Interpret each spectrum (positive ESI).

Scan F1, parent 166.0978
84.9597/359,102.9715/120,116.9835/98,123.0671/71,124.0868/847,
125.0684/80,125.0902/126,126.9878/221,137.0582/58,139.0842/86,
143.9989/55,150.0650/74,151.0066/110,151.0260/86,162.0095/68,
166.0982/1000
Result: Tentative composition C8H12N3O+. This scan alone may not settle the call. Retention time: 6.2 min.

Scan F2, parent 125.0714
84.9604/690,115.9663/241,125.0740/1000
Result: Tentative composition C6H9N2O+. Possibly formed in the source. Retention time: 6.3 min.

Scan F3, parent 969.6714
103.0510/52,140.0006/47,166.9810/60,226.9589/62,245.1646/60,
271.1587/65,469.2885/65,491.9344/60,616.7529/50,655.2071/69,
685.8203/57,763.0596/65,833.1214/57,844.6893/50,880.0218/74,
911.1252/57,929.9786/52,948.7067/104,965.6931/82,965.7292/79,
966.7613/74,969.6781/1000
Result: Ion formula C48H98NaO17+; adduct and structure open. Another ion of the same compound would help confirm this. Retention time: 6.4 min.

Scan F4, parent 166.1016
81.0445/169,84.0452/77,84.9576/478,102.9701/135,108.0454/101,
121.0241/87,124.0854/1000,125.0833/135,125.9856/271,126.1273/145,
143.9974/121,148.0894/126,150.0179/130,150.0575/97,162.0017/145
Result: Unknown. Retention time: 6.5 min.

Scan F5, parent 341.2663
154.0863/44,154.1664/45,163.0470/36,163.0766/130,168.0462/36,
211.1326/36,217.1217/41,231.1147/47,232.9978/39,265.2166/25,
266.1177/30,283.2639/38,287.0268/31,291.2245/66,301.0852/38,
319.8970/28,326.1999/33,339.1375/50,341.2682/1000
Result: Tentative composition C20H37O4+. This scan alone may not settle the call. Retention time: 6.5 min.

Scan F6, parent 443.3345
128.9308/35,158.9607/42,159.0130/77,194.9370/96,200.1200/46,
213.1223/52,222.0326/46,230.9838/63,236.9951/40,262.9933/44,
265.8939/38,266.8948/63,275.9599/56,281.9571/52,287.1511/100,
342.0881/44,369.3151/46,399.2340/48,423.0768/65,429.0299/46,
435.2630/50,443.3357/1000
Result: Tentative composition C23H48NaO6+. Another ion of the same compound would help confirm this. Retention time: 6.5 min.

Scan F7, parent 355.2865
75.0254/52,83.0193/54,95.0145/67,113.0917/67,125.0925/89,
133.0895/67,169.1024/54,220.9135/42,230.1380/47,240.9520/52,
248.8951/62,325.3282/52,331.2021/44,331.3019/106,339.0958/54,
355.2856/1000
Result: Tentative composition C21H39O4+. This scan alone may not settle the call. Retention time: 6.5 min.

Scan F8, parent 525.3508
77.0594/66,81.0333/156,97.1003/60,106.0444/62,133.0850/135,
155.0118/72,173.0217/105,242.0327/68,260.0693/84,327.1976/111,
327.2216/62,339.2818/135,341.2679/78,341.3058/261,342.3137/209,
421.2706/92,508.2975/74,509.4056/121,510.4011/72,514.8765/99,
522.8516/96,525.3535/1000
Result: By mass alone: 97.1003 C7H13+, 77.0594 C3H9O2+. Retention time: 6.6 min.

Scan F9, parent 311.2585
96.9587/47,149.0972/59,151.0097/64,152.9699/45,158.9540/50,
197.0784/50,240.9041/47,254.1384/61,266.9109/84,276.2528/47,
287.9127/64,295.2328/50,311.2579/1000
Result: Tentative composition C19H35O3+. Retention time: 6.6 min.

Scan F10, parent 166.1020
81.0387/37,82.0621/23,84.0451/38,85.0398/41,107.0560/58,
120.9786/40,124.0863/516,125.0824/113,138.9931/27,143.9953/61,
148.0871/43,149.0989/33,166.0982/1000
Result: No annotation. Retention time: 6.8 min.

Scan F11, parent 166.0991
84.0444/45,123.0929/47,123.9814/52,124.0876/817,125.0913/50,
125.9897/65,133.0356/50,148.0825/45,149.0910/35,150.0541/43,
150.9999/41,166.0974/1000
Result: Mass differences fit C2H2O to 124.0876. By mass alone: 123.0929 C7H11N2+, 84.0444 C4H6NO+. Retention time: 7.1 min.

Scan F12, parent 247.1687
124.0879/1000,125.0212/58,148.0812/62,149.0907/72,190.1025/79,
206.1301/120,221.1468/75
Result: Tentative composition C12H19N6+. This scan alone may not settle the call. (p = 0.77). Retention time: 7.3 min.
Peaks:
- m/z 124.0879 C6H10N3+ (loss of C6H9N3)

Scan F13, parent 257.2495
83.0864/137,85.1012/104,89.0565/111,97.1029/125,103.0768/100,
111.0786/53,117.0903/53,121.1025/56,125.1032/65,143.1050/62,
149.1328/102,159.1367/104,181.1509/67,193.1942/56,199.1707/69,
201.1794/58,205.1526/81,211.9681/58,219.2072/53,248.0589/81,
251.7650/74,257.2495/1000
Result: Tentative composition C16H33O2+. Retention time: 7.5 min.

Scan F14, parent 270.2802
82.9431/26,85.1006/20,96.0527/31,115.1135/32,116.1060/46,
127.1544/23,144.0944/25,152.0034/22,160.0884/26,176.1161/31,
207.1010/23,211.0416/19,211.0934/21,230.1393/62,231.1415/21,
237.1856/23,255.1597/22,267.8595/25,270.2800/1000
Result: Tentative composition C17H36NO+. This scan alone may not settle the call. Retention time: 7.5 min.

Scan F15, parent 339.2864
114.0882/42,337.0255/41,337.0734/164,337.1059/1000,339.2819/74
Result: Tentative composition C19H40NaO3+. Another ion of the same compound would help confirm this. Much of the strong signal is not assigned to this ion. Retention time: 7.6 min.

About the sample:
MS platform: impact
Method: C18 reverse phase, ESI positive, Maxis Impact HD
Run type: blank
Title: Malawi Legume Study
Repository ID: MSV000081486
